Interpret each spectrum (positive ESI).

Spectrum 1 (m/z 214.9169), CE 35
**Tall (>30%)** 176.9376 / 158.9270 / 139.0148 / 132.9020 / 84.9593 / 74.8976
Reads as inorganic or metal-containing ion. Eluted at 14.9 min.

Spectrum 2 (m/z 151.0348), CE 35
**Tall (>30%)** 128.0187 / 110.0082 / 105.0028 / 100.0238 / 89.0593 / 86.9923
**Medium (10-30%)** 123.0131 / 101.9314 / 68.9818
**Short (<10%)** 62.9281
Likely magnesium adduct ion: MgC5H7N2O2+. The spectrum may be mixed. Eluted at 14.9 min.

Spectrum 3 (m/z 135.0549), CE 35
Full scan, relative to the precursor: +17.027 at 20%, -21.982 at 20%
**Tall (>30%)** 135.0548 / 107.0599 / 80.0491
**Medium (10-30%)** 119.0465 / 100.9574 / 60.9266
Ion C7H7N2O+, likely [M+H]+ of C7H6N2O; structure open. Eluted at 14.9 min.
Structure candidates for C7H6N2O [M+H]+, most likely first: 3-(5-methyl-1H-imidazol-4-yl)prop-2-ynal, Cc1[nH]cnc1C#CC=O (28%); 3-(1-methylimidazol-4-yl)prop-2-ynal, Cn1cnc(C#CC=O)c1 (7%); 1,4-dihydropyrrolo[3,2-b]pyrrole-5-carbaldehyde, O=Cc1cc2[nH]ccc2[nH]1 (7%); something else (58%)
Peak assignments: 80.0491 = C5H6N+; 107.0599 = C6H7N2+; 135.0548 = C7H7N2O+ (precursor)

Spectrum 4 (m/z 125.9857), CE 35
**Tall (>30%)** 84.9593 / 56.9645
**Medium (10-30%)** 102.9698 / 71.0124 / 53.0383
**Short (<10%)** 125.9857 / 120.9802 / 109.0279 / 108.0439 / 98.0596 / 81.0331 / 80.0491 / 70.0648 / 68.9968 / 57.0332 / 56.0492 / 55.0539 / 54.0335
Likely calcium adduct ion: CaC3H4NO2+. The spectrum may be mixed. Eluted at 14.9 min.

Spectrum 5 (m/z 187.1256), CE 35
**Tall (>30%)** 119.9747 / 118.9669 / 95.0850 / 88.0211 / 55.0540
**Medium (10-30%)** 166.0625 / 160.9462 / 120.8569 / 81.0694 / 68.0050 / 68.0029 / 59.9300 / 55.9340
Composition C9H19N2S+; not identified further. A better scan would help confirm this. Much of the strong signal is not assigned to this ion. The spectrum may be mixed. Eluted at 14.9 min.

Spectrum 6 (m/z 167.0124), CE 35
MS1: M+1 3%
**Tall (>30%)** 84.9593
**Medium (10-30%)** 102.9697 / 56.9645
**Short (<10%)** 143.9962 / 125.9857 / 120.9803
Reads as inorganic or metal-containing ion. Eluted at 14.9 min.

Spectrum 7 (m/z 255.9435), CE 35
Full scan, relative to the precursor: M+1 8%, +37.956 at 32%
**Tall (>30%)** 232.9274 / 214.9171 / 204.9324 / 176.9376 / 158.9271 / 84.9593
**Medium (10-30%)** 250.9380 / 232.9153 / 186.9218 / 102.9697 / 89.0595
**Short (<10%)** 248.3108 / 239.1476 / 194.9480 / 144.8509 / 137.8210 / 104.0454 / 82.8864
Reads as inorganic or metal-containing ion. Eluted at 14.9 min.

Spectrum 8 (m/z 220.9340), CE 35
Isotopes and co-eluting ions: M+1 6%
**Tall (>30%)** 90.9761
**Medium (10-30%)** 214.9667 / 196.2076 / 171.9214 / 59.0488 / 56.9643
Reads as inorganic or metal-containing ion. Eluted at 14.9 min.

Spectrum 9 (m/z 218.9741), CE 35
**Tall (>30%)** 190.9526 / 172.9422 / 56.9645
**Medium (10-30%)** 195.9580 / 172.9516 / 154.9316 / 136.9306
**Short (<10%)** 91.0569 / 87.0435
Reads as inorganic or metal-containing ion. Eluted at 14.9 min.

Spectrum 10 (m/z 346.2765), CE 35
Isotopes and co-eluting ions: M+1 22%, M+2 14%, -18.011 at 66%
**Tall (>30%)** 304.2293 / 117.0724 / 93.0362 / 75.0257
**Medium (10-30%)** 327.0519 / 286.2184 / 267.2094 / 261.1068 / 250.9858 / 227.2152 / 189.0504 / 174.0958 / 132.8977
Precursor loses C3H6 to 304.2293. Candidate ion formulas, none certain: C19H40NO2S+ (score 0.32, explains 56%). Eluted at 15.0 min.

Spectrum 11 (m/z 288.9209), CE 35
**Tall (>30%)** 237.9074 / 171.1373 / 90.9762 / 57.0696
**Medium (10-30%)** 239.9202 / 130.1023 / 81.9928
No annotation. Eluted at 15.0 min.

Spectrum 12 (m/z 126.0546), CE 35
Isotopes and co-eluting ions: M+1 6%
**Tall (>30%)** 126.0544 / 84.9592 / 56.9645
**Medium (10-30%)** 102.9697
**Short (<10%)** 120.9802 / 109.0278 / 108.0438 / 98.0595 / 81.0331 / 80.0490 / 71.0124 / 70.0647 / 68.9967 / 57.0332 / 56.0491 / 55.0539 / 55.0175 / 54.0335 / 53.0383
Composition C6H8NO2+; not identified further. Much of the strong signal is not assigned to this ion. Eluted at 15.0 min.

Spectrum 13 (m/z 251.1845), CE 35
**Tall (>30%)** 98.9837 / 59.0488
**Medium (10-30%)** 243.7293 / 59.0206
Composition C12H27O5+; not identified further. A better scan would help confirm this. Much of the strong signal is not assigned to this ion. The spectrum may be mixed. Eluted at 15.0 min.

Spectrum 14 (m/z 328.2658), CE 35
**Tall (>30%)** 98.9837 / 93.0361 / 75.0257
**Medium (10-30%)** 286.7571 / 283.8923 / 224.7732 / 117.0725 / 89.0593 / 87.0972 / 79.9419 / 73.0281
Unassigned. The spectrum may be mixed. Eluted at 15.0 min.

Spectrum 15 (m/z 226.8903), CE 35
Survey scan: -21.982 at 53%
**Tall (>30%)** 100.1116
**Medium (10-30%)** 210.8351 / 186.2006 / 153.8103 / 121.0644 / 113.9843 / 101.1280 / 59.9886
No annotation. Eluted at 15.0 min.

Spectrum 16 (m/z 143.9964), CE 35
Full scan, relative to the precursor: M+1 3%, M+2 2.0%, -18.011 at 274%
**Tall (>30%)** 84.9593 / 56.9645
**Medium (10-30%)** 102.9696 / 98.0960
Reads as inorganic or metal-containing ion. Eluted at 15.0 min.

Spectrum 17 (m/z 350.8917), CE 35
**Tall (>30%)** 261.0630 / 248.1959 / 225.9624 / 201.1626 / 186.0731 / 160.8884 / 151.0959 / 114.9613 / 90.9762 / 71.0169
Reads as inorganic or metal-containing ion. A better scan would help confirm this. Eluted at 15.0 min.

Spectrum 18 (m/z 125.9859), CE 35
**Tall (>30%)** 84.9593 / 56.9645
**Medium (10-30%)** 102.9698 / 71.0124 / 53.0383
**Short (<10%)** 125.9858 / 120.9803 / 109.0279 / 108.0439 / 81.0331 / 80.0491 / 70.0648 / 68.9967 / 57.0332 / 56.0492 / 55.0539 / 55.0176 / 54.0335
Likely calcium adduct ion: CaC3H4NO2+. The spectrum may be mixed. Eluted at 15.0 min.

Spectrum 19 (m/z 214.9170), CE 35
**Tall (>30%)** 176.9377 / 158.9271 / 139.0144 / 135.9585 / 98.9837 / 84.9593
Reads as inorganic or metal-containing ion. Eluted at 15.0 min.

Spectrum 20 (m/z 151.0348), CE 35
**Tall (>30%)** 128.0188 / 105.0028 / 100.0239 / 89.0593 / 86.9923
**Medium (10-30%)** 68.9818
Likely magnesium adduct ion: MgC5H7N2O2+. The spectrum may be mixed. Eluted at 15.0 min.

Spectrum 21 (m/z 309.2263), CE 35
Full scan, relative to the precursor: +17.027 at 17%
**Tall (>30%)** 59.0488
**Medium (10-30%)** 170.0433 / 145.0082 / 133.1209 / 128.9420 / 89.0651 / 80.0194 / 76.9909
Tentatively PPG (5), CC(O)COC(C)COC(C)COC(C)COC(C)CO (C15H32O6, [M+H]+). Eluted at 15.0 min.
Structure candidates for C15H32O6 [M+H]+, most likely first: PPG (5), CC(O)COC(C)COC(C)COC(C)COC(C)CO (57%); something else (43%)
Peak assignments: 59.0488 = C3H7O+; 133.1209 = C7H17O2+

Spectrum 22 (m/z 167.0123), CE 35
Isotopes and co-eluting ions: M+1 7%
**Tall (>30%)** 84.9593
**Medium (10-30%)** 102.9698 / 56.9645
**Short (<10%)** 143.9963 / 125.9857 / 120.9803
Reads as inorganic or metal-containing ion. Eluted at 15.0 min.

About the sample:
Organism or sample type: Homo sapiens
Instrument: Obitrap ID-X Tribrid
Run details: decomposition stage: Fresh; clinical group: deceased body donor; method: HILIC, positive ESI, metabolomics; time: 2-10 days (fresh, pre-placement); material: tibial bone
Project: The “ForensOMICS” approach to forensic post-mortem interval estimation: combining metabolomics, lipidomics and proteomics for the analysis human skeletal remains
